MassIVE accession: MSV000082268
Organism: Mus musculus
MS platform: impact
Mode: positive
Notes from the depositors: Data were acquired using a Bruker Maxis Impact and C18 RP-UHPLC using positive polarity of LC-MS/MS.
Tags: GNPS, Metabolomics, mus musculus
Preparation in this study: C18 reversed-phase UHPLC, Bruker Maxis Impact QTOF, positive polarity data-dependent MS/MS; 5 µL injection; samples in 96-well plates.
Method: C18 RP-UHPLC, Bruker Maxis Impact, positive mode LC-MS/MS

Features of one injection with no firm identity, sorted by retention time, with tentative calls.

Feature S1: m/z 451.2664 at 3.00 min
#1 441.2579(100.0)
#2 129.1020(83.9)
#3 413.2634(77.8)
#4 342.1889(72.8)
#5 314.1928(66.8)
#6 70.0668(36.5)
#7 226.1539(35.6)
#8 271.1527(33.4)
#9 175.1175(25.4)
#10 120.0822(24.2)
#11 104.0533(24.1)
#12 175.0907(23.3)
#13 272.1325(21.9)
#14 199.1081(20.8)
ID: Tentative composition C21H35N6O5+.

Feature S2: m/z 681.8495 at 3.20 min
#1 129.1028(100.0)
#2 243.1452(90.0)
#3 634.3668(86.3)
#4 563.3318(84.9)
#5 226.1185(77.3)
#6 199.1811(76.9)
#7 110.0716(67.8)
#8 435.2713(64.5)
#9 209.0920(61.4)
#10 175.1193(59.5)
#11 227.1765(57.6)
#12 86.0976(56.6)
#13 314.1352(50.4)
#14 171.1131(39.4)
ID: By mass alone: 171.1131 C8H15N2O2+, 129.1028 C6H13N2O+, 110.0716 C5H8N3+. Commonly read as 110.0716 (histidine immonium), though other structures fit.

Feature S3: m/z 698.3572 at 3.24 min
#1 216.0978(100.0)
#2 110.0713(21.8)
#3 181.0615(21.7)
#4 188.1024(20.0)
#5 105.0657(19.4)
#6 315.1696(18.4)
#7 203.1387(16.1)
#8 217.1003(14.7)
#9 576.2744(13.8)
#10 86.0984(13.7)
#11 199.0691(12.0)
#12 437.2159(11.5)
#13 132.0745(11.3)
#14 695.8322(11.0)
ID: By mass alone: 110.0713 C5H8N3+, 105.0657 C3H9N2O2+. Commonly read as 110.0713 (histidine immonium), though other structures fit.

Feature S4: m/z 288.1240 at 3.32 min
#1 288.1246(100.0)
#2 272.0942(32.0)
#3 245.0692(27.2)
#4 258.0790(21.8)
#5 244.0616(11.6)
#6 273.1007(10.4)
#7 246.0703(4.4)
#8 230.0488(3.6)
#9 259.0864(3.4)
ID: Reads as metal adduct ion. Estimated probability 0.52.

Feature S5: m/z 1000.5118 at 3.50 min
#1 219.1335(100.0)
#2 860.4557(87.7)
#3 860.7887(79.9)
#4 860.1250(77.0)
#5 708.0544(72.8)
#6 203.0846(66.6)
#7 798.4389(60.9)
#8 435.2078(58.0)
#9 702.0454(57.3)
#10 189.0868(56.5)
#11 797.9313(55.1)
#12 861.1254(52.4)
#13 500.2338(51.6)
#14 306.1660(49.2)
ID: Not annotated.

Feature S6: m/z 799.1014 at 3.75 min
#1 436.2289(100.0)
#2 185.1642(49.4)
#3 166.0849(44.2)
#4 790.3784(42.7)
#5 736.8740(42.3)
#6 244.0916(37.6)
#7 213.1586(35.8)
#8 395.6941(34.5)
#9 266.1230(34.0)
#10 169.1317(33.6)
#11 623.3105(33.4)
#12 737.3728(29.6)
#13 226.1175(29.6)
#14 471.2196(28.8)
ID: Not annotated.

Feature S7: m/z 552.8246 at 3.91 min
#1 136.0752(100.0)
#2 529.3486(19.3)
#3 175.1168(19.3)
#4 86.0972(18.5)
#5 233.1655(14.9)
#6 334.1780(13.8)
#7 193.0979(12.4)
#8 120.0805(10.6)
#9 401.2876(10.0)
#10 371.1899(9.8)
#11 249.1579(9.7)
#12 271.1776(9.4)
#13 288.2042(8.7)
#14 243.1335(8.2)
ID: By mass alone: 120.0805 C8H10N+.

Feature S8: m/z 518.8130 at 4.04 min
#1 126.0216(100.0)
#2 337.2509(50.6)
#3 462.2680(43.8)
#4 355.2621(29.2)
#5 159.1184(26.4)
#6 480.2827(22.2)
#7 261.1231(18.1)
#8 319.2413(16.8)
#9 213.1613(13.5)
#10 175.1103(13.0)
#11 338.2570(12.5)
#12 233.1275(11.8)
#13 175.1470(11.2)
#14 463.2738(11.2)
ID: Unknown.

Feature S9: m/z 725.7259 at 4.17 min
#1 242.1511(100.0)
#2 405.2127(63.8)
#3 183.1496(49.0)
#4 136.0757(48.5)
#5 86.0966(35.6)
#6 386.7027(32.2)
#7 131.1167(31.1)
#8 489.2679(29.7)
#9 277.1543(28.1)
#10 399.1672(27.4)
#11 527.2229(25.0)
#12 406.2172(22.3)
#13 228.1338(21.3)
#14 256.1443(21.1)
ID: By mass alone: 136.0757 C8H10NO+, 86.0966 C5H12N+. Commonly read as 136.0757 (tyrosine immonium), 86.0966 (leucine or isoleucine immonium), though other structures fit.

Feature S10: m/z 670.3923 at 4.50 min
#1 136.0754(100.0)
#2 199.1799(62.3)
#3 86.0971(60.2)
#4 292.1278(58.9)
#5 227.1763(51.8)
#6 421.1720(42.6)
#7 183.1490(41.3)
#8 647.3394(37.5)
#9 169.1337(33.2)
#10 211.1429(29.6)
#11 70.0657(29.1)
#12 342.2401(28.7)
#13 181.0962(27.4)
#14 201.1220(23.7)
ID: By mass alone: 169.1337 C9H17N2O+, 136.0754 C8H10NO+, 70.0657 C4H8N+. Commonly read as 136.0754 (tyrosine immonium), 70.0657 (proline immonium), though other structures fit.

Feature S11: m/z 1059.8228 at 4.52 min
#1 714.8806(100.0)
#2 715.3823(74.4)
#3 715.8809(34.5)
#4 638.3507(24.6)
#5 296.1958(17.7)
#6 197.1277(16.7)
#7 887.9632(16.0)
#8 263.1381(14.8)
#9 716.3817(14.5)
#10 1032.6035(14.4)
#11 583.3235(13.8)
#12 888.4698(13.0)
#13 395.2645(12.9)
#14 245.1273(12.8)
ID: No confident match or formula.
